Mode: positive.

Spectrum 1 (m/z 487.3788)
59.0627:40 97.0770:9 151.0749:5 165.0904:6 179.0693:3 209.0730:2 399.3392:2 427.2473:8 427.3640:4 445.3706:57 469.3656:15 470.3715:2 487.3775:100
Ion formula C31H51O4+; adduct and structure open. A better scan would help confirm this. Observed at 4.6 min.

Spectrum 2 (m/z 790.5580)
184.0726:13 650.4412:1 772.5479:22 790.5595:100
Ion formula probably C42H81NO10P+. Class: Glycerophospholipids. Observed at 3.6 min.
Peak assignments: m/z 184.0726 C5H15NO4P+; m/z 772.5479 C42H79NO9P+ (loss of H2O); m/z 790.5595 C42H81NO10P+ precursor

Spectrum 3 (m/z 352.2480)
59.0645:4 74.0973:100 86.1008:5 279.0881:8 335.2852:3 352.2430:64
Ion formula C20H34NO4+; adduct and structure open. A better scan would help confirm this. Observed at 7.6 min.
Peak assignments: m/z 74.0973 C4H12N+

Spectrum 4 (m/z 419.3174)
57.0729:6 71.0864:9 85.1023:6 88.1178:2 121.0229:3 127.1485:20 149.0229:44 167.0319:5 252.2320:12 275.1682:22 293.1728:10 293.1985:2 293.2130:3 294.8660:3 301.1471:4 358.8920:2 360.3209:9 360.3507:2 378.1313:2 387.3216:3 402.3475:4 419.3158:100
Likely formula C26H42O4 ([M+H]+, ion C26H43O4+). Class: Benzene and substituted derivatives. A better scan would help confirm this. Observed at 4.5 min.
Ranked candidates for C26H42O4 [M+H]+: Diisononyl phthalate, CC(C)CCCCCCOC(=O)c1ccccc1C(=O)OCCCCCCC(C)C: 0.25; Bis(3,5,5-trimethylhexyl) phthalate, CC(CCOC(=O)c1ccccc1C(=O)OCCC(C)CC(C)(C)C)CC(C)(C)C: 0.04; bis(4,5-dimethylheptyl) benzene-1,2-dicarboxylate, CCC(C)C(C)CCCOC(=O)c1ccccc1C(=O)OCCCC(C)C(C)CC: 0.04; none of these: 0.67
Peak assignments: m/z 71.0864 C5H11+; m/z 127.1485 C9H19+; m/z 149.0229 C8H5O3+; m/z 293.1728 C17H25O4+ (loss of C9H18); m/z 419.3158 C26H43O4+ precursor

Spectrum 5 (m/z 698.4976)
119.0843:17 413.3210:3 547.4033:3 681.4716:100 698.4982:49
Ion formula probably C42H68NO7+. Observed at 6.2 min.
Ranked candidates for C42H64O7 [M+NH4]+: CCCCCCCCCCCCCCCCCC(=O)OCC(O)C1OC(c2ccc(C)c(C)c2)OC2COC(c3ccc(C)c(C)c3)OC21: 0.14; none of these: 0.86
Peak assignments: m/z 681.4716 C42H65O7+ (loss of NH3); m/z 698.4982 C42H68NO7+ precursor

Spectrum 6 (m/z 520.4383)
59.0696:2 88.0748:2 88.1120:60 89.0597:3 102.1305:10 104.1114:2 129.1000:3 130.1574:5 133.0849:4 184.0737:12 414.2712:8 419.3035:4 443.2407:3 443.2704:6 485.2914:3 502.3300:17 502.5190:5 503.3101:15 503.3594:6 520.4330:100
Small ions: 88.1120 C5H14N+. Ranked ion formulas (unconfirmed): C32H58NO4+ (38% of fragment height). Observed at 5.1 min.

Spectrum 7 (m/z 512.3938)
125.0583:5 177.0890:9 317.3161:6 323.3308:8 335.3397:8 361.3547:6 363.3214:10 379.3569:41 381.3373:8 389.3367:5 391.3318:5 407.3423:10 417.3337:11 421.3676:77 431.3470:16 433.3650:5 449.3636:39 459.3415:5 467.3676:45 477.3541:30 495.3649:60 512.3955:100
Likely formula C29H50O6 ([M+NH4]+, ion C29H54NO6+). Observed at 3.9 min.
Peak assignments: m/z 323.3308 C22H43O+ (loss of C7H11NO5); m/z 379.3569 C25H47O2+ (loss of C4H7NO4); m/z 381.3373 C24H45O3+ (loss of C5H9NO3); m/z 417.3337 C27H45O3+ (loss of C2H9NO3); m/z 421.3676 C27H49O3+ (loss of C2H5NO3); m/z 433.3650 C28H49O3+ (loss of CH5NO3); m/z 449.3636 C28H49O4+ (loss of CH5NO2); m/z 477.3541 C29H49O5+ (loss of H2O + NH3); m/z 495.3649 C29H51O6+ (loss of NH3); m/z 512.3955 C29H54NO6+ precursor

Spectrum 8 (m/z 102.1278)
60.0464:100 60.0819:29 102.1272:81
Ion formula probably C6H16N+. Observed at 5.2 min.

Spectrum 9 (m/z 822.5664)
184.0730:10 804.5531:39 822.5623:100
Likely the lipid PC 38:6;O (C46H80NO9P, [M+H]+). Observed at 4.7 min.
Peak assignments: m/z 184.0730 C5H15NO4P+; m/z 804.5531 C46H79NO8P+ (loss of H2O); m/z 822.5623 C46H81NO9P+ precursor

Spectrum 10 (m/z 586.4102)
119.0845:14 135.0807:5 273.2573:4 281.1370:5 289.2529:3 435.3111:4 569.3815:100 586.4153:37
Losses from the precursor: NH3 to 569.3815. Ranked ion formulas (unconfirmed): C35H56NO6+ (85% of fragment height). The first would be C35H52O6 as [M+NH4]+. Assuming C35H56NO6+: fragment formulas: 569.3815 C35H53O6+, 435.3111 C26H43O5+, 281.1370 C15H21O5+, 273.2573 C20H33+, 135.0807 C9H11O+, 119.0845 C9H11+. Observed at 3.5 min.

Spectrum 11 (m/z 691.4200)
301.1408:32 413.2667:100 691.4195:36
Ion formula probably C40H60NaO8+. Observed at 7.9 min.
Peak assignments: m/z 301.1408 C16H22NaO4+; m/z 691.4195 C40H60NaO8+ precursor

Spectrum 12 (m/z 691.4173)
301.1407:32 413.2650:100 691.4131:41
Ion formula probably C40H60NaO8+. Observed at 5.3 min.
Peak assignments: m/z 301.1407 C16H22NaO4+; m/z 413.2650 C24H38NaO4+; m/z 691.4131 C40H60NaO8+ precursor

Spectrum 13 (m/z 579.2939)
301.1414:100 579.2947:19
Ion formula probably C32H44NaO8+. A better scan would help confirm this. Observed at 7.7 min.

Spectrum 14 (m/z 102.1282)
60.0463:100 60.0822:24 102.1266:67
Ion formula probably C6H16N+. Observed at 7.6 min.

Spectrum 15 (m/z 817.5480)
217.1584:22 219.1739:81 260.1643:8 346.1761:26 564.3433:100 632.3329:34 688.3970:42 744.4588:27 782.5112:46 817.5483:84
Likely formula C48H69N3O7 ([M+NH4]+, ion C48H73N4O7+). Class: Benzene and substituted derivatives. Observed at 5.3 min.
Ranked candidates for C48H69N3O7 [M+NH4]+: CC(C)(C)c1cc(Cn2c(=O)n(Cc3cc(C(C)(C)C)c(O)c(C(C)(C)C)c3)c(=O)n(C(O)c3cc(C(C)(C)C)c(O)c(C(C)(C)C)c3)c2=O)cc(C(C)(C)C)c1O (in silico): 0.12; CC(C)(C)c1cc(Cn2c(=O)n(Cc3cc(C(C)(C)C)c(O)c(C(C)(C)C)c3)c(=O)n(Cc3cc(C(C)(C)C)c(O)c(C(C)(C)CO)c3)c2=O)cc(C(C)(C)C)c1O (in silico): 0.04; none of these: 0.84
Peak assignments: m/z 217.1584 C15H21O+; m/z 219.1739 C15H23O+; m/z 260.1643 C16H22NO2+; m/z 346.1761 C18H24N3O4+; m/z 564.3433 C33H46N3O5+; m/z 632.3329 C36H46N3O7+ (loss of C12H27N); m/z 688.3970 C40H54N3O7+ (loss of C8H19N); m/z 744.4588 C44H62N3O7+ (loss of C4H11N); m/z 782.5112 C48H68N3O6+ (loss of H2O + NH3); m/z 817.5483 C48H73N4O7+ precursor

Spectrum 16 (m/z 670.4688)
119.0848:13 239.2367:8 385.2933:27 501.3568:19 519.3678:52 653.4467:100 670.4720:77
Ion formula probably C40H64NO7+. Observed at 5.2 min.
Peak assignments: m/z 119.0848 C9H11+; m/z 239.2367 C16H31O+; m/z 385.2933 C22H41O5+; m/z 501.3568 C31H49O5+ (loss of C9H15NO2); m/z 519.3678 C31H51O6+ (loss of C9H13NO); m/z 670.4720 C40H64NO7+ precursor

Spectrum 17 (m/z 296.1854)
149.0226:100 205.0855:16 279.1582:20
[M+NH4]+ of C16H22O4; probably Dibutyl phthalate, CCCCOC(=O)c1ccccc1C(=O)OCCCC or a near isomer. Class: Benzene and substituted derivatives. Observed at 7.6 min.
Ranked candidates for C16H22O4 [M+NH4]+: Dibutyl phthalate, CCCCOC(=O)c1ccccc1C(=O)OCCCC: 0.45; Diisobutyl phthalate, CC(C)COC(=O)c1ccccc1C(=O)OCC(C)C: 0.03; none of these: 0.52
Peak assignments: m/z 149.0226 C8H5O3+ (loss of C8H21NO); m/z 279.1582 C16H23O4+ (loss of NH3)

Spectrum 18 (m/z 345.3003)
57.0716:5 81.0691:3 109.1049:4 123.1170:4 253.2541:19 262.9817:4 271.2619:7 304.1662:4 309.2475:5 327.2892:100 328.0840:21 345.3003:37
Tentatively the lipid MG 17:0 (C20H40O4, [M+H]+). A better scan would help confirm this. Observed at 3.3 min.
Peak assignments: m/z 271.2619 C17H35O2+ (loss of C3H6O2); m/z 327.2892 C20H39O3+ (loss of H2O); m/z 345.3003 C20H41O4+ precursor

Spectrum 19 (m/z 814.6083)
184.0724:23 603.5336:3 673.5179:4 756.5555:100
Ion formula probably C47H86NNaO6P+. This ion alone may not settle the call. Observed at 6.0 min.

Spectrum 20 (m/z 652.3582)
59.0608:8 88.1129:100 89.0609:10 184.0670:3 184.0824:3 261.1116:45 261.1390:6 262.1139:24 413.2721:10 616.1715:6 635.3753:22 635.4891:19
Small ions: 88.1129 C5H14N+, 59.0608 C2H7N2+. Observed at 3.5 min.

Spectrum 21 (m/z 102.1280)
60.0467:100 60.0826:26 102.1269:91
Ion formula probably C6H16N+. Observed at 5.5 min.

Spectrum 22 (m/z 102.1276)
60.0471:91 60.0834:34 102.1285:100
Ion formula probably C6H16N+. Observed at 7.4 min.

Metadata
Run type: pooled QC
Title: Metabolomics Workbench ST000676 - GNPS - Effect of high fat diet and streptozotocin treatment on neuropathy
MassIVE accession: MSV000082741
